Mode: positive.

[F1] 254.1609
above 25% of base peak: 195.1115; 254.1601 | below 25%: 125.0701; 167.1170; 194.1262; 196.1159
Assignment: Tentatively Verpacamide A, NC(N)=NCCCC1NC(=O)C2CCCN2C1=O or a related isomer (C11H19N5O2, [M+H]+). Likely class: Carboxylic acids and derivatives. A better scan would help confirm this. (p = 0.62). tR 1.8 min.
Chance of each structure for C11H19N5O2 [M+H]+: Verpacamide A, NC(N)=NCCCC1NC(=O)C2CCCN2C1=O: 0.62; other: 0.38
Assigned peaks: m/z 254.1601 precursor; m/z 195.1115 C10H15N2O2+ (CH5N3 lost); m/z 167.1170 C9H15N2O+ (C2H5N3O lost); m/z 125.0701 C6H9N2O+ (C5H11N3O lost)

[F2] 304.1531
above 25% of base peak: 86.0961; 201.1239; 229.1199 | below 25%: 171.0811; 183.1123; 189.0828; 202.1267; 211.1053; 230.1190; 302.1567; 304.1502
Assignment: Precursor loses C2H5NO2 to 229.1199. By mass alone: 86.0961 C5H12N+. tR 1.9 min.

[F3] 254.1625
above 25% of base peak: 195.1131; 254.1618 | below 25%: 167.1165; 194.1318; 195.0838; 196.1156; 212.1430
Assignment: Likely formula C11H19N5O2 ([M+H]+, ion C11H20N5O2+). A better scan would help confirm this. (p = 0.74). tR 1.7 min.
Chance of each structure for C11H19N5O2 [M+H]+: Verpacamide A, NC(N)=NCCCC1NC(=O)C2CCCN2C1=O: 0.47; other: 0.53
Assigned peaks: m/z 254.1618 precursor; m/z 195.1131 C10H15N2O2+ (CH5N3 lost); m/z 167.1165 C9H15N2O+ (C2H5N3O lost)

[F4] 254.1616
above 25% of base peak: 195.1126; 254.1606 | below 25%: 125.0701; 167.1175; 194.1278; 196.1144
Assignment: Tentatively Verpacamide A, NC(N)=NCCCC1NC(=O)C2CCCN2C1=O or a related isomer (C11H19N5O2, [M+H]+). Likely class: Carboxylic acids and derivatives. (p = 0.67). tR 1.9 min.
Chance of each structure for C11H19N5O2 [M+H]+: Verpacamide A, NC(N)=NCCCC1NC(=O)C2CCCN2C1=O: 0.67; other: 0.33
Assigned peaks: m/z 254.1606 precursor; m/z 195.1126 C10H15N2O2+ (CH5N3 lost); m/z 194.1278 C10H16N3O+ (CH4N2O lost); m/z 167.1175 C9H15N2O+ (C2H5N3O lost); m/z 125.0701 C6H9N2O+ (C5H11N3O lost)

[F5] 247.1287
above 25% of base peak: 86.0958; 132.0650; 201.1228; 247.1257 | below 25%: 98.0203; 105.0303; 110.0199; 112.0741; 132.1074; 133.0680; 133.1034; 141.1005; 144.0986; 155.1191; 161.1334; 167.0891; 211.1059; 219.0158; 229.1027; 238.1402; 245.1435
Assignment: Candidate ion formulas, none certain: C10H19N2O5+ (score 0.70, explains 44%). The first would be C10H18N2O5 as [M+H]+. If C10H19N2O5+: assigned ions: 211.1059 C10H15N2O3+, 201.1228 C9H17N2O3+, 132.0650 C5H10NO3+, 86.0958 C5H12N+. Precursor loses CH2O2 to 201.1228. tR 1.7 min.

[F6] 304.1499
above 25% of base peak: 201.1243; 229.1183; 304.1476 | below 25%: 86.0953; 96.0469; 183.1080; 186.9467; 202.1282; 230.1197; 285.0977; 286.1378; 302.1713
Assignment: Likely formula C12H21N3O6 ([M+H]+, ion C12H22N3O6+). tR 1.7 min.

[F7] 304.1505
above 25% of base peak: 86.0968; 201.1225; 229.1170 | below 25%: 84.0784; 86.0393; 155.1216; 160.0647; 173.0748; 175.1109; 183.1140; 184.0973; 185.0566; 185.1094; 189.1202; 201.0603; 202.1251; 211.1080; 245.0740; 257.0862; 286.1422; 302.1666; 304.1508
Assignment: Likely formula C12H21N3O6 ([M+H]+, ion C12H22N3O6+). (p = 0.70). tR 1.7 min.
Chance of each structure for C12H21N3O6 [M+H]+: Asp-Ile-Gly, CCC(C)C(NC(=O)C(N)CC(=O)O)C(=O)NCC(=O)O: 0.07; Asp-Leu-Gly, CC(C)CC(NC(=O)C(N)CC(=O)O)C(=O)NCC(=O)O: 0.05; other: 0.88
Assigned peaks: m/z 304.1508 precursor; m/z 229.1170 C10H17N2O4+ (C2H5NO2 lost); m/z 211.1080 C10H15N2O3+ (C2H7NO3 lost); m/z 201.1225 C9H17N2O3+ (C3H5NO3 lost); m/z 86.0968 C5H12N+

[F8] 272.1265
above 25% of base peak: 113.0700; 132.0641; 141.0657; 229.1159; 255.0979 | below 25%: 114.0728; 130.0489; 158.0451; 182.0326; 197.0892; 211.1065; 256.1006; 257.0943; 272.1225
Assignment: Candidate ion formulas, none certain: C10H19N5O2P+ (score 0.14, explains 66%). Precursor loses NH3 to 255.0979. By mass alone: 130.0489 C5H8NO3+, 113.0700 C5H9N2O+. tR 1.7 min.

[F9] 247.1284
above 25% of base peak: 86.0969; 132.0645; 201.1224; 247.1248 | below 25%: 87.0994; 88.0374; 107.0531; 110.0219; 116.0710; 130.9484; 132.0979; 132.1148; 133.0658; 133.0910; 144.1245; 165.1638; 176.9829; 188.1082; 202.1280; 212.0910; 229.1205; 245.1532
Assignment: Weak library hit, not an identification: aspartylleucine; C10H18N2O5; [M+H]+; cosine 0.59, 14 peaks. Candidate ion formulas, none certain: C10H19N2O5+ (score 0.90, explains 46%). The first would be C10H18N2O5 as [M+H]+. If C10H19N2O5+: fragment formulas: 212.0910 C10H14NO4+, 201.1224 C9H17N2O3+, 132.0645 C5H10NO3+, 116.0710 C5H10NO2+, 86.0969 C5H12N+. Precursor loses CH2O2 to 201.1224. tR 1.7 min.

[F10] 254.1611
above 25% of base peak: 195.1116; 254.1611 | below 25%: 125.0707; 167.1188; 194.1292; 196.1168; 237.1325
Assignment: Tentatively Verpacamide A, NC(N)=NCCCC1NC(=O)C2CCCN2C1=O or a related isomer (C11H19N5O2, [M+H]+). Likely class: Carboxylic acids and derivatives. A better scan would help confirm this. (p = 0.61). tR 1.8 min.
Chance of each structure for C11H19N5O2 [M+H]+: Verpacamide A, NC(N)=NCCCC1NC(=O)C2CCCN2C1=O: 0.61; other: 0.39
Assigned peaks: m/z 254.1611 precursor; m/z 237.1325 C11H17N4O2+ (NH3 lost); m/z 195.1116 C10H15N2O2+ (CH5N3 lost); m/z 125.0707 C6H9N2O+ (C5H11N3O lost)

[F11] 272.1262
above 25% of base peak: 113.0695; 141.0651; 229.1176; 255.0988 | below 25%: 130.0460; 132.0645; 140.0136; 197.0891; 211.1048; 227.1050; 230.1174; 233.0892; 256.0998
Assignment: Precursor loses NH3 to 255.0988. By mass alone: 132.0645 C5H10NO3+. tR 1.7 min.

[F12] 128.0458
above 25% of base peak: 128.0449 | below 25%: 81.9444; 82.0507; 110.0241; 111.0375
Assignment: Ion formula probably C4H6N3O2+. tR 1.8 min.

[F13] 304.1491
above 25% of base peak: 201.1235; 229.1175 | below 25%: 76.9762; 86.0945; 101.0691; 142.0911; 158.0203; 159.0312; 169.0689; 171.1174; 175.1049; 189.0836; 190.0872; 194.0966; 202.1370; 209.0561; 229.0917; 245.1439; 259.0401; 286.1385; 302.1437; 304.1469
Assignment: Ion formula probably C12H22N3O6+. (p = 0.53). tR 1.7 min.
Chance of each structure for C12H21N3O6 [M+H]+: gamma-Glu-Val-Gly, CC(C)C(NC(=O)CCC(N)C(=O)O)C(=O)NCC(=O)O: 0.15; Asp-Ile-Gly, CCC(C)C(NC(=O)C(N)CC(=O)O)C(=O)NCC(=O)O: 0.06; Asp-Leu-Gly, CC(C)CC(NC(=O)C(N)CC(=O)O)C(=O)NCC(=O)O: 0.04; Glu-Val-Gly, CC(C)C(NC(=O)C(N)CCC(=O)O)C(=O)NCC(=O)O: 0.03; other: 0.72
Assigned peaks: m/z 304.1469 precursor; m/z 286.1385 C12H20N3O5+ (H2O lost); m/z 229.1175 C10H17N2O4+ (C2H5NO2 lost); m/z 201.1235 C9H17N2O3+ (C3H5NO3 lost)

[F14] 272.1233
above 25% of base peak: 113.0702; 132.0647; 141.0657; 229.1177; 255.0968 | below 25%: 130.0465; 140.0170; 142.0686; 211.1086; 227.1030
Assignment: Ion formula probably C11H18N3O5+. (p = 0.77). tR 1.6 min.
Assigned peaks: m/z 255.0968 C11H15N2O5+ (NH3 lost); m/z 229.1177 C10H17N2O4+ (HNCO lost); m/z 141.0657 C6H9N2O2+ (C5H9NO3 lost); m/z 132.0647 C5H10NO3+ (C6H8N2O2 lost); m/z 113.0702 C5H9N2O+ (C6H9NO4 lost)

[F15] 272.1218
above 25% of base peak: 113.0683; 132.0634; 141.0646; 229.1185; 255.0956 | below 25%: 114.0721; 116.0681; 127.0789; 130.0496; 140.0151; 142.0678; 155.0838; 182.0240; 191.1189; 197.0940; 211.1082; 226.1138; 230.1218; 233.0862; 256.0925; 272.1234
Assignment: By mass alone: 141.0646 C6H9N2O2+, 130.0496 C5H8NO3+. tR 1.6 min.

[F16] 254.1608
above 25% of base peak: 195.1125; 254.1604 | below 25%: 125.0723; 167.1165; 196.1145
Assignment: Tentatively Verpacamide A, NC(N)=NCCCC1NC(=O)C2CCCN2C1=O or a related isomer (C11H19N5O2, [M+H]+). Likely class: Carboxylic acids and derivatives. (p = 0.59). tR 1.9 min.
Chance of each structure for C11H19N5O2 [M+H]+: Verpacamide A, NC(N)=NCCCC1NC(=O)C2CCCN2C1=O: 0.59; other: 0.41
Assigned peaks: m/z 254.1604 precursor; m/z 195.1125 C10H15N2O2+ (CH5N3 lost); m/z 167.1165 C9H15N2O+ (C2H5N3O lost)

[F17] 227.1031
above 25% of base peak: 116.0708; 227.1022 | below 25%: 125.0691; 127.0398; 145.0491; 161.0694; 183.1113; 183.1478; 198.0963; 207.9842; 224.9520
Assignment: Likely formula C10H14N2O4 ([M+H]+, ion C10H15N2O4+). Likely class: Carboxylic acids and derivatives. A better scan would help confirm this. (p = 0.79). tR 1.8 min.
Chance of each structure for C10H14N2O4 [M+H]+: PyroGlu-Pro, O=C1CCC(C(=O)N2CCCC2C(=O)O)N1: 0.43; CC1=NC(C(=O)N2CCCC2C(=O)O)CO1: 0.04; Cyclo(Pro-Glu), O=C(O)CCC1NC(=O)C2CCCN2C1=O: 0.03; other: 0.50
Assigned peaks: m/z 227.1022 precursor; m/z 183.1113 C9H15N2O2+ (CO2 lost); m/z 161.0694 C9H9N2O+ (CH6O3 lost); m/z 145.0491 C6H9O4+ (C4H6N2 lost); m/z 116.0708 C5H10NO2+ (C5H5NO2 lost)

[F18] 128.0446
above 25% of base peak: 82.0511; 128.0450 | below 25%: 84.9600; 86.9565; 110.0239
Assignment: Ion formula probably C4H6N3O2+. May be an in-source fragment. tR 1.6 min.

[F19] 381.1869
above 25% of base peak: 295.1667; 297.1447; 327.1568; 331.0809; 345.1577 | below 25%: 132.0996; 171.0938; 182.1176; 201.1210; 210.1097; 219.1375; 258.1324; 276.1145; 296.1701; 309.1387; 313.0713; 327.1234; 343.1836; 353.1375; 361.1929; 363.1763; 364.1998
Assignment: Composition C15H29N2O9+; not identified further. A better scan would help confirm this. tR 1.9 min.

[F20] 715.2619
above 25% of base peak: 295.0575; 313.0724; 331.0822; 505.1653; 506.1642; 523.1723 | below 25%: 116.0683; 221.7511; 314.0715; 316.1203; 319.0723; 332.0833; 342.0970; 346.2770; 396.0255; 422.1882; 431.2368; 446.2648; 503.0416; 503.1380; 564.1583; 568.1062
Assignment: Ion formula probably C31H42FN6NaO9P+. tR 1.8 min.

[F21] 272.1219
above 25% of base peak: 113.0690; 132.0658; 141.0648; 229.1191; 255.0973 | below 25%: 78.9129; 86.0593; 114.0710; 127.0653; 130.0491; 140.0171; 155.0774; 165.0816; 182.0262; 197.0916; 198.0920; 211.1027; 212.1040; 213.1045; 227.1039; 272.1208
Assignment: Likely formula C11H17N3O5 ([M+H]+, ion C11H18N3O5+). Likely class: Carboxylic acids and derivatives. A better scan would help confirm this. (p = 0.82). tR 1.6 min.
Chance of each structure for C11H17N3O5 [M+H]+: NC(=O)N1CCCC1C(=O)N1CC(O)CC1C(=O)O (in silico): 0.11; other: 0.89
Assigned peaks: m/z 272.1208 precursor; m/z 255.0973 C11H15N2O5+ (NH3 lost); m/z 197.0916 C9H13N2O3+ (C2H5NO2 lost); m/z 141.0648 C6H9N2O2+ (C5H9NO3 lost); m/z 132.0658 C5H10NO3+ (C6H8N2O2 lost); m/z 130.0491 C5H8NO3+ (C6H10N2O2 lost); m/z 86.0593 C4H8NO+ (C7H10N2O4 lost)

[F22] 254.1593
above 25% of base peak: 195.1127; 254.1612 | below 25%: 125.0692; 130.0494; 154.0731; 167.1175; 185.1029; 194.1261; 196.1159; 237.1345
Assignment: Tentatively Verpacamide A, NC(N)=NCCCC1NC(=O)C2CCCN2C1=O or a related isomer (C11H19N5O2, [M+H]+). Likely class: Carboxylic acids and derivatives. (p = 0.57). tR 1.7 min.
Chance of each structure for C11H19N5O2 [M+H]+: Verpacamide A, NC(N)=NCCCC1NC(=O)C2CCCN2C1=O: 0.57; other: 0.43
Assigned peaks: m/z 254.1612 precursor; m/z 237.1345 C11H17N4O2+ (NH3 lost); m/z 195.1127 C10H15N2O2+ (CH5N3 lost); m/z 185.1029 C7H13N4O2+ (C4H7N lost); m/z 167.1175 C9H15N2O+ (C2H5N3O lost)

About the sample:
Source: Homo sapiens
Instrument: maXis
Study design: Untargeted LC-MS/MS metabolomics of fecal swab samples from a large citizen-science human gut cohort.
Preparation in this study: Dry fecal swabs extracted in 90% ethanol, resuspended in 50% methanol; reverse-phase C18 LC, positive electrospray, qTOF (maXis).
Clinical group: unhealthy (not otherwise specified)
Material: feces
Extract: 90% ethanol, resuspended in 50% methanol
Data set: AmericanGut3K dataset
Tags: Fecal
MassIVE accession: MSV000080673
